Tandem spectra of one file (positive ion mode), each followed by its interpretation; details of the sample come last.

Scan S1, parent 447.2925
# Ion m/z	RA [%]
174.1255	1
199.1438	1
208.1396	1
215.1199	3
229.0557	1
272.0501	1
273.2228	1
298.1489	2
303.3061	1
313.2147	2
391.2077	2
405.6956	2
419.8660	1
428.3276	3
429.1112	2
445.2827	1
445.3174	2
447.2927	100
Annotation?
Ion formula probably C21H44NaO8+. This ion alone may not settle the call. Eluted at 4.1 min.

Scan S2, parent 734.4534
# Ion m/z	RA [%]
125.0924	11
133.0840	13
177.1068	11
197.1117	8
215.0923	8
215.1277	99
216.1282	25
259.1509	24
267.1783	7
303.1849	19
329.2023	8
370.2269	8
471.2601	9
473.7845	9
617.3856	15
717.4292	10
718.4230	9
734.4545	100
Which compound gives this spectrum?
No annotation. Eluted at 4.0 min.

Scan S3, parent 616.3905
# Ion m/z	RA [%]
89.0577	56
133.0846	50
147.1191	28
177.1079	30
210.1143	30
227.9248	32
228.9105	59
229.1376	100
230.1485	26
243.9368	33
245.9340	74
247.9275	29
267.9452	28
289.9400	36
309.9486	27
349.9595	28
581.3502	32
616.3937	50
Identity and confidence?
Mass differences fit H2O + NH3 to 581.3502. Small ions: 89.0577 C4H9O2+. Eluted at 4.1 min.

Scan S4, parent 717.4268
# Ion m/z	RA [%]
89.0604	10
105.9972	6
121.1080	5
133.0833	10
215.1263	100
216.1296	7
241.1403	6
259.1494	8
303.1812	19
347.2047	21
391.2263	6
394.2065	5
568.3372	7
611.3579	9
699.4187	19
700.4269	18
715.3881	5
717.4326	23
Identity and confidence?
Likely formula C33H64O16 ([M+H]+, ion C33H65O16+). A better scan would help confirm this. Confidence 0.92. Eluted at 4.0 min.
Ranked candidates for C33H64O16 [M+H]+: 0.19 O=C(O)CCCCCCCC(=O)OCCOCCOCCOCCOCCOCCOCCOCCOCCOCCOCCOCCO (in silico); 0.81 something else
Assigned peaks: 215.1263: C11H19O4+; 241.1403: C13H21O4+; 347.2047: C17H31O7+; 611.3579: C29H55O13+

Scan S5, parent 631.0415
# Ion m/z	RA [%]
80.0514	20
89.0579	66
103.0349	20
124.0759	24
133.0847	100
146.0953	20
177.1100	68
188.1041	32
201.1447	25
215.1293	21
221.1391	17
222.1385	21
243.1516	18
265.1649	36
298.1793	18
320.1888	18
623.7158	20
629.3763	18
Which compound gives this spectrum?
Small ions: 146.0953 C10H12N+, 89.0579 C4H9O2+. Eluted at 4.0 min.

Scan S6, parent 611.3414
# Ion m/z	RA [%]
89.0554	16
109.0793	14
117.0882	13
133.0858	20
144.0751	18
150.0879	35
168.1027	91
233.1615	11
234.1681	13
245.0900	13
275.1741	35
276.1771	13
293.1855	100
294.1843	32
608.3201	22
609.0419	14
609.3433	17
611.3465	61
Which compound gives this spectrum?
Unknown. Eluted at 4.2 min.

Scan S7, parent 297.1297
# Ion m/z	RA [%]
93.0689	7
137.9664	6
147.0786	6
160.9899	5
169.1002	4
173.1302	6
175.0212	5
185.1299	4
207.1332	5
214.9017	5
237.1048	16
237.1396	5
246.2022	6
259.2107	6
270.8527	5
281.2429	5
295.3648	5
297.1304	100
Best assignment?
Composition C13H22NaO6+; not identified further. A better scan would help confirm this. Eluted at 4.3 min.

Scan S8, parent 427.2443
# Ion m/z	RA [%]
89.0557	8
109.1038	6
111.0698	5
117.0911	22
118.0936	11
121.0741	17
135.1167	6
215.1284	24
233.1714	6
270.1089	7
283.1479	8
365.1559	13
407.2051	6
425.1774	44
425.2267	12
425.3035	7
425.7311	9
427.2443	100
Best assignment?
Ion formula probably C24H36NaO5+. A better scan would help confirm this. Eluted at 4.1 min.

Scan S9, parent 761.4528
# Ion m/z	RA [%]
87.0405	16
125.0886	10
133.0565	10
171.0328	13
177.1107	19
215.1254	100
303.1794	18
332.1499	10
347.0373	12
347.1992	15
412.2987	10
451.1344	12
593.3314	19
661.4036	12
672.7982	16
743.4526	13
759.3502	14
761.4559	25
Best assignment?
Likely formula C35H68O17 ([M+H]+, ion C35H69O17+). A better scan would help confirm this. Confidence 0.87. Eluted at 4.0 min.
Ranked candidates for C35H68O17 [M+H]+: 0.15 O=C(O)CCCCCCCC(=O)OCCOCCOCCOCCOCCOCCOCCOCCOCCOCCOCCOCCOCCO (in silico); 0.85 something else
Assigned peaks: 177.1107: C8H17O4+; 215.1254: C11H19O4+; 303.1794: C15H27O6+; 347.1992: C24H27O2+; 593.3314: C25H53O15+

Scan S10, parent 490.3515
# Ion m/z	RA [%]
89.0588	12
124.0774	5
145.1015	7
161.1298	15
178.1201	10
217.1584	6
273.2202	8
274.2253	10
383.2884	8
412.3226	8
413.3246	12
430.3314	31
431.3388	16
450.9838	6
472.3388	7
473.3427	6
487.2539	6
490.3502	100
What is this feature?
Likely formula C29H47NO5 ([M+H]+, ion C29H48NO5+). Eluted at 4.3 min.

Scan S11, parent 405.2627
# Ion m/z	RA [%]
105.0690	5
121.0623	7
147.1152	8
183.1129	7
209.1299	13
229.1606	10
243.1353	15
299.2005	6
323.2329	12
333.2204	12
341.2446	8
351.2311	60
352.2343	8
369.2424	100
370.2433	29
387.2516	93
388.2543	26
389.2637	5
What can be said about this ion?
Composition C24H37O5+; not identified further. Likely class: Steroids and steroid derivatives. Confidence 1.00. Eluted at 4.1 min.
Assigned peaks: 105.0690: C8H9+; 147.1152: C11H15+; 209.1299: C16H17+; 243.1353: C16H19O2+; 323.2329: C23H31O+ (loss of CH6O4); 333.2204: C24H29O+ (loss of H8O4); 341.2446: C23H33O2+ (loss of CH2O2 + H2O); 351.2311: C24H31O2+ (loss of 3 H2O); 387.2516: C24H35O4+ (loss of H2O)

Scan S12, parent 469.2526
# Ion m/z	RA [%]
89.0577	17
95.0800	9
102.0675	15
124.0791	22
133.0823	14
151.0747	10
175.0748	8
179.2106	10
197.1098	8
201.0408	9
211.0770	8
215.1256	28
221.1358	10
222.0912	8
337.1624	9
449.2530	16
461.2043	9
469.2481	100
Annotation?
Ion formula probably C26H38NaO6+. This ion alone may not settle the call. Eluted at 4.1 min.

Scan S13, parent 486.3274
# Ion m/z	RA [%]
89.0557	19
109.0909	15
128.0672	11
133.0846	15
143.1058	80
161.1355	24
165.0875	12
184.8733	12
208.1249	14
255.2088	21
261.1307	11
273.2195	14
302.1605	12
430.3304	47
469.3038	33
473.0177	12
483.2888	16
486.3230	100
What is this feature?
Ion formula probably C22H48NO10+. A better scan would help confirm this. Eluted at 4.3 min.

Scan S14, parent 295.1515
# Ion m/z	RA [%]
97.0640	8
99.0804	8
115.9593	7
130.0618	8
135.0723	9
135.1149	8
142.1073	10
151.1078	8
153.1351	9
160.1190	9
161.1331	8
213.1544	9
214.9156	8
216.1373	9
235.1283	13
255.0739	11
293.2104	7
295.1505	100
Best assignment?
Ion formula probably C14H24NaO5+. A better scan would help confirm this. Eluted at 4.3 min.

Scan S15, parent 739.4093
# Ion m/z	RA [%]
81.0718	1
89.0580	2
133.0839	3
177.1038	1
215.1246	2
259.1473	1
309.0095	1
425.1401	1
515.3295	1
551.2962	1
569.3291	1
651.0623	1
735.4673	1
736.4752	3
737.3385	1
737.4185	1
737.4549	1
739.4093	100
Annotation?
Small ions: 89.0580 C4H9O2+. Eluted at 4.0 min.

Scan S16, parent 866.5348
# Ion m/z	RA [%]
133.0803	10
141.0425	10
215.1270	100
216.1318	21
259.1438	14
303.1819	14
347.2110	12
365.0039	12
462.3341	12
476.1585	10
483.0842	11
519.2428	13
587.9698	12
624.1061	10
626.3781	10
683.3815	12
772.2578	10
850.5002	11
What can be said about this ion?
Likely formula C39H76O19 ([M+NH4]+, ion C39H80NO19+). A better scan would help confirm this. Confidence 0.85. Eluted at 4.1 min.
Ranked candidates for C39H76O19 [M+NH4]+: 0.17 O=C(O)CCCCCCCC(=O)OCCOCCOCCOCCOCCOCCOCCOCCOCCOCCOCCOCCOCCOCCOCCO (in silico); 0.83 something else
Assigned peaks: 215.1270: C11H19O4+; 303.1819: C18H25NO3+•; 462.3341: C31H44NO2+

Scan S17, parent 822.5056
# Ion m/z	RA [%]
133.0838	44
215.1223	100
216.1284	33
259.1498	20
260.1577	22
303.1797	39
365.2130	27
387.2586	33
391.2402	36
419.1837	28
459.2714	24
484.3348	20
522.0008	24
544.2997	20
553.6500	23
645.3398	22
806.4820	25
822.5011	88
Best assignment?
Ion formula probably C37H76NO18+. A better scan would help confirm this. Eluted at 4.1 min.

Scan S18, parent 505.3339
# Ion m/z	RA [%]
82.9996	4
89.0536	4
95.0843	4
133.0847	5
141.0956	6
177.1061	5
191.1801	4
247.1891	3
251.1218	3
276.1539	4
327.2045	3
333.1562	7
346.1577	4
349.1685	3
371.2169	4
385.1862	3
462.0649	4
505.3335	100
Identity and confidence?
Ion formula probably C24H50NaO9+. This ion alone may not settle the call. Eluted at 4.4 min.

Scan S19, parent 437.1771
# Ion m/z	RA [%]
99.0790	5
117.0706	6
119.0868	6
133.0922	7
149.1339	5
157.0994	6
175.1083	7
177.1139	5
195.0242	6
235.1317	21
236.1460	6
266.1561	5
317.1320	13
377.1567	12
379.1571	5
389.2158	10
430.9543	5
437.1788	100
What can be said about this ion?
Small ions: 157.0994 C12H13+. Eluted at 4.3 min.

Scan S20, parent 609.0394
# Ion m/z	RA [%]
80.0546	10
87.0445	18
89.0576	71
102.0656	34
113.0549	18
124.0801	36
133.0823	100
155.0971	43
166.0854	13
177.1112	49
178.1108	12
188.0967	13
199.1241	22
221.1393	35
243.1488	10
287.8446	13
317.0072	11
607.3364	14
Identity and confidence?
Small ions: 87.0445 C4H7O2+. Eluted at 4.0 min.

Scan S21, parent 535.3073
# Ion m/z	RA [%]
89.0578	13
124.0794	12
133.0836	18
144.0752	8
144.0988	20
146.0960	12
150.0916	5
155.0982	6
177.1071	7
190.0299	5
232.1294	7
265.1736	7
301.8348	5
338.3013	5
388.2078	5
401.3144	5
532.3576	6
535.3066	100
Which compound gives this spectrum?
Ion formula probably C24H48NaO11+. This ion alone may not settle the call. Eluted at 4.3 min.

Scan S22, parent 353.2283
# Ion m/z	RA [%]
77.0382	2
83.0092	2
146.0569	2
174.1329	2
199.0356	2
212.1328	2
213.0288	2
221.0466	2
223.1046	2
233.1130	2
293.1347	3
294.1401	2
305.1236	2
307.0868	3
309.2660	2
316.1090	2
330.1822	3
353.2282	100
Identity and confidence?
Ion formula probably C20H33O5+. A better scan would help confirm this. Eluted at 4.2 min.

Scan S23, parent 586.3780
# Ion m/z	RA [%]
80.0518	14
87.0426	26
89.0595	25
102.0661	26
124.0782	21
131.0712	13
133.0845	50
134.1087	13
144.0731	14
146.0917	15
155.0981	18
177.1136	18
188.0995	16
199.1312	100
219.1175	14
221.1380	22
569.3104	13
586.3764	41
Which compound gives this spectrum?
Likely formula C27H52O12 ([M+NH4]+, ion C27H56NO12+). A better scan would help confirm this. Confidence 0.75. Eluted at 4.1 min.
Assigned peaks: 87.0426: C4H7O2+; 89.0595: C4H9O2+; 134.1087: C10H14+•; 177.1136: C11H15NO+•; 199.1312: C11H19O3+; 221.1380: C10H21O5+; 586.3764: precursor

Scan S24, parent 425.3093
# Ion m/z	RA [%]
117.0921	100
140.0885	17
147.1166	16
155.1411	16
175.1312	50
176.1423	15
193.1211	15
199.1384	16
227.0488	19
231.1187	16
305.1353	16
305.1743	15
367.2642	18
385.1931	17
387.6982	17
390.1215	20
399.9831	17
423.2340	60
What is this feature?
Ion formula probably C21H45O8+. Eluted at 4.0 min.

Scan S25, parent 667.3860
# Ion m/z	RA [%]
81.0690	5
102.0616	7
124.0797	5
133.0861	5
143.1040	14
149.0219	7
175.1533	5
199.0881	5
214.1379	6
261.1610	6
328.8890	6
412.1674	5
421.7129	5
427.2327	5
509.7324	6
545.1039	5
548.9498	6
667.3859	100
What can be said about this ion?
Composition C30H60NaO14+; not identified further. This ion alone may not settle the call. Eluted at 4.4 min.

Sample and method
Organism: Homo sapiens
Mass spectrometer: maXis impact HD
Extract: 90% ethanol-water
Material: stool (fecal swab)
Method: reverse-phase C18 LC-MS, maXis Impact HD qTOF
Data set: American Gut Phase 1 - Metabolomics
